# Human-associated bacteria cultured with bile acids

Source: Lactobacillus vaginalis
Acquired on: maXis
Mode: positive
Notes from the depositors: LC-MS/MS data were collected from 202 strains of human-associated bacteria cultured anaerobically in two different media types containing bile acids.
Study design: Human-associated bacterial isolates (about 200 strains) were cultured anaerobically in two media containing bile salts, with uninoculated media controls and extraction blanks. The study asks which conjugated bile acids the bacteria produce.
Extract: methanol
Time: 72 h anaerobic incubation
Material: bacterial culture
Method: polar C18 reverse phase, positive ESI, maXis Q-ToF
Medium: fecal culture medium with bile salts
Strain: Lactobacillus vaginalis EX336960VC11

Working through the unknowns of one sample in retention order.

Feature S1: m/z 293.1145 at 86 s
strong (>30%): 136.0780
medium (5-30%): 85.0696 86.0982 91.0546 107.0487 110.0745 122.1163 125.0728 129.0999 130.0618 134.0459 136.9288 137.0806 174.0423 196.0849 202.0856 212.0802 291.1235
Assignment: Best ion formula, uncertain: C14H17N2O5+. This scan alone may not settle the call. Much of the strong signal is not assigned to this ion.

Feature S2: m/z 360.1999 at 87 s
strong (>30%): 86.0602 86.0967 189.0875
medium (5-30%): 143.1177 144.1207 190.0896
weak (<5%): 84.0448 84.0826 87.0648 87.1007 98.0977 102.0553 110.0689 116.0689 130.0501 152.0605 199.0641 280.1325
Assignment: Best ion formula, uncertain: C13H26N7O5+. The call may need more than this one scan. Confidence 0.73.
Annotated peaks: m/z 189.0875 C7H13N2O4+; m/z 143.1177 C7H15N2O+; m/z 86.0967 C5H12N+; m/z 86.0602 C4H8NO+

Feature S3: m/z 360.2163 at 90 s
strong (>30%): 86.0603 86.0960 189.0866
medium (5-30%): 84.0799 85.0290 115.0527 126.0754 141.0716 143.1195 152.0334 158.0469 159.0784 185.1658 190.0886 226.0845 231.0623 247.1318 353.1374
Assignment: Best ion formula, uncertain: C21H30NO4+. Much of the strong signal is not assigned to this ion.

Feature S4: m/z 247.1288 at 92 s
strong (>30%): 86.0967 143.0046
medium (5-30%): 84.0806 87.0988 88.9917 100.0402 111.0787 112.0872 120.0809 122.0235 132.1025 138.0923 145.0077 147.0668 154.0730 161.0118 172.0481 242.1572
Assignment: Best ion formula, uncertain: C10H19N2O5+. Confidence 0.52.
Ranked candidates for C10H18N2O5 [M+H]+: Ile-Asp, CCC(C)C(N)C(=O)NC(CC(=O)O)C(=O)O, p=0.05; aspartylleucine, CC(C)CC(NC(=O)C(N)CC(=O)O)C(=O)O, p=0.04; beta-Aspartylleucine, CC(C)CC(NC(=O)CC(N)C(=O)O)C(=O)O, p=0.04; Asp-Ile, CCC(C)C(NC(=O)C(N)CC(=O)O)C(=O)O, p=0.03; Leu-Asp, CC(C)CC(N)C(=O)NC(CC(=O)O)C(=O)O, p=0.03; not listed, p=0.81
Annotated peaks: m/z 154.0730 C7H10N2O2+•; m/z 138.0923 C8H12NO+; m/z 132.1025 C6H14NO2+; m/z 122.0235 C6H4NO2+; m/z 120.0809 C8H10N+; m/z 100.0402 C4H6NO2+; m/z 86.0967 C5H12N+; m/z 84.0806 C5H10N+

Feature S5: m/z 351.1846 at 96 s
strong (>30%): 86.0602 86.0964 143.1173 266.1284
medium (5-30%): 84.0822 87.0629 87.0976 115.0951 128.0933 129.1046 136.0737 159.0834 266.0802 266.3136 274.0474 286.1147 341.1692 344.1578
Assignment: Best ion formula, uncertain: C19H28ClN2O2+. This scan alone may not settle the call.

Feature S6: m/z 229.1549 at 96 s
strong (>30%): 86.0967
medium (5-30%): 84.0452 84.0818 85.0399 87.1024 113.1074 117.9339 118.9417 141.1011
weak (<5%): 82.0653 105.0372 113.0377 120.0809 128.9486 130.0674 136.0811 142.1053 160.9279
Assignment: Ion C11H21N2O3+, likely [M+H]+ of C11H20N2O3; structure open. Class: Carboxylic acids and derivatives. This scan alone may not settle the call. Confidence 0.72.
Annotated peaks: m/z 120.0809 C8H10N+; m/z 113.1074 C6H13N2+; m/z 86.0967 C5H12N+; m/z 85.0399 C3H5N2O+; m/z 84.0818 C5H10N+; m/z 84.0452 C4H6NO+

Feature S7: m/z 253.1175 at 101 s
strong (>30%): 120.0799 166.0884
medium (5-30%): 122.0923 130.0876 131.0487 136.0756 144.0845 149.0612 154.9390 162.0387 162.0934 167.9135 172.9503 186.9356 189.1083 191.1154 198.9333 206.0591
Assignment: Composition C12H17N2O4+; not identified further. This scan alone may not settle the call.

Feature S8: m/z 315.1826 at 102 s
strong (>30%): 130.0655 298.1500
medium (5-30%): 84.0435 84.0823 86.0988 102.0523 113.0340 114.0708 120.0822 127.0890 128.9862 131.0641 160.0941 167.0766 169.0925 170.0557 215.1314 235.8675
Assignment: Best ion formula, uncertain: C17H23N4O2+. This scan alone may not settle the call. Much of the strong signal is not assigned to this ion.

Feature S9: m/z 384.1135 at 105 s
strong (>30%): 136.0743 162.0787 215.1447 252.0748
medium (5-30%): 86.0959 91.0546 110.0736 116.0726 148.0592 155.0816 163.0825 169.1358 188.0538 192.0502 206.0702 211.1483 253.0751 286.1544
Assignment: Tentatively S-N6-succinyladenosine, O=C(O)CC(Nc1ncnc2c1ncn2C1OC(CO)C(O)C1O)C(=O)O or a related isomer (C14H17N5O8, [M+H]+). This scan alone may not settle the call. Confidence 0.68.
Ranked candidates for C14H17N5O8 [M+H]+: S-N6-succinyladenosine, O=C(O)CC(Nc1ncnc2c1ncn2C1OC(CO)C(O)C1O)C(=O)O, p=0.46; not listed, p=0.54
Annotated peaks: m/z 252.0748 C11H12N2O5+•; m/z 192.0502 C6H10NO6+; m/z 188.0538 C5H8N4O4+•; m/z 162.0787 C9H10N2O+•; m/z 155.0816 C7H11N2O2+; m/z 136.0743 C6H8N4+•; m/z 91.0546 C7H7+; m/z 86.0959 C5H12N+

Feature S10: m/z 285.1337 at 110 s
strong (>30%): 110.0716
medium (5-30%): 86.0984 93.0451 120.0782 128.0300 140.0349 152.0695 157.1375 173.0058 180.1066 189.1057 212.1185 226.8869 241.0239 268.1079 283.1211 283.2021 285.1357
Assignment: Ion C15H17N4O2+, likely [M+H]+ of C15H16N4O2; structure open. This scan alone may not settle the call. Confidence 0.75.
Ranked candidates for C15H16N4O2 [M+H]+: CYCLO(-HIS-PHE), O=C1NC(Cc2cnc[nH]2)C(=O)NC1Cc1ccccc1, p=0.28; not listed, p=0.72
Annotated peaks: m/z 285.1357 C15H17N4O2+ precursor; m/z 268.1079 C15H14N3O2+; m/z 212.1185 C13H14N3+; m/z 152.0695 C6H8N4O+•; m/z 110.0716 C5H8N3+; m/z 93.0451 C5H5N2+

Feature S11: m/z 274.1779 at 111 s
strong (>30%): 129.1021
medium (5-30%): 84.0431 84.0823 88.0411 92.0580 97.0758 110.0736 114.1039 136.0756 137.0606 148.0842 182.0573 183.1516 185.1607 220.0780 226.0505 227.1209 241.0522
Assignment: Low-mass fragments fit 136.0756 C8H10NO+, 97.0758 C5H9N2+.

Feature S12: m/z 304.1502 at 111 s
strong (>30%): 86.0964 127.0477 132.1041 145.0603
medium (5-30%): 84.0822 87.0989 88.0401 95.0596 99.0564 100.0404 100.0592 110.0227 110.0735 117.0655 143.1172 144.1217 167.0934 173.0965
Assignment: Best ion formula, uncertain: C12H22N3O6+. Confidence 0.70.
Ranked candidates for C12H21N3O6 [M+H]+: Asp-Gly-Ile, CCC(C)C(NC(=O)CNC(=O)C(N)CC(=O)O)C(=O)O, p=0.16; Asp-Gly-Leu, CC(C)CC(NC(=O)CNC(=O)C(N)CC(=O)O)C(=O)O, p=0.13; Gly-Asp-Leu, CC(C)CC(NC(=O)C(CC(=O)O)NC(=O)CN)C(=O)O, p=0.11; Gly-Asp-Ile, CCC(C)C(NC(=O)C(CC(=O)O)NC(=O)CN)C(=O)O, p=0.07; not listed, p=0.53
Annotated peaks: m/z 145.0603 C5H9N2O3+; m/z 143.1172 C7H15N2O+; m/z 117.0655 C4H9N2O2+; m/z 100.0404 C4H6NO2+; m/z 99.0564 C4H7N2O+; m/z 95.0596 C5H7N2+; m/z 88.0401 C3H6NO2+; m/z 86.0964 C5H12N+

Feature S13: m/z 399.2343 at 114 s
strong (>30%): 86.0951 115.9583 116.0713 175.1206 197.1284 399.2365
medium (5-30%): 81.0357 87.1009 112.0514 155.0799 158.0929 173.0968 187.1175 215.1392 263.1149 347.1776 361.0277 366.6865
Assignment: Tentatively Pyroglutamylisoleucylarginine, CCC(C)C(NC(=O)C1CCC(=O)N1)C(=O)NC(CCCN=C(N)N)C(=O)O or a related isomer (C17H30N6O5, [M+H]+). This scan alone may not settle the call. Confidence 0.54.
Ranked candidates for C17H30N6O5 [M+H]+: Pyroglutamylisoleucylarginine, CCC(C)C(NC(=O)C1CCC(=O)N1)C(=O)NC(CCCN=C(N)N)C(=O)O, p=0.12; CC(C)CC(NC(=O)C1CCC(=O)N1)C(=O)NC(CCCN=C(N)N)C(=O)O, p=0.08; not listed, p=0.80
Annotated peaks: m/z 399.2365 C17H31N6O5+ precursor; m/z 263.1149 C14H17NO4+•; m/z 215.1392 C10H19N2O3+; m/z 197.1284 C10H17N2O2+; m/z 173.0968 C12H13O+; m/z 158.0929 C6H12N3O2+; m/z 155.0799 C5H9N5O+•; m/z 116.0713 C5H10NO2+; m/z 112.0514 C4H6N3O+

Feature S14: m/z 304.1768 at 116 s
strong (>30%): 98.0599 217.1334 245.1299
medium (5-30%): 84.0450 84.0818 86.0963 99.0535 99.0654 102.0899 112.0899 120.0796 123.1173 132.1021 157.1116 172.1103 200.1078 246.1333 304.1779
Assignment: Composition C15H22N5O2+; not identified further. Class: Carboxylic acids and derivatives. Confidence 0.99.
Annotated peaks: m/z 304.1779 C15H22N5O2+ precursor; m/z 217.1334 C13H17N2O+; m/z 200.1078 C13H14NO+; m/z 132.1021 C6H14NO2+; m/z 123.1173 C9H15+; m/z 98.0599 C5H8NO+; m/z 86.0963 C5H12N+; m/z 84.0818 C5H10N+; m/z 84.0450 C4H6NO+

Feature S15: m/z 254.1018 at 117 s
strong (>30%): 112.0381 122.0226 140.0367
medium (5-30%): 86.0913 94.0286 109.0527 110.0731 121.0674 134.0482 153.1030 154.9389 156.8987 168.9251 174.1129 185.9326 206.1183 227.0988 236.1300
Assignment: Composition C12H16NO5+; not identified further. This scan alone may not settle the call.
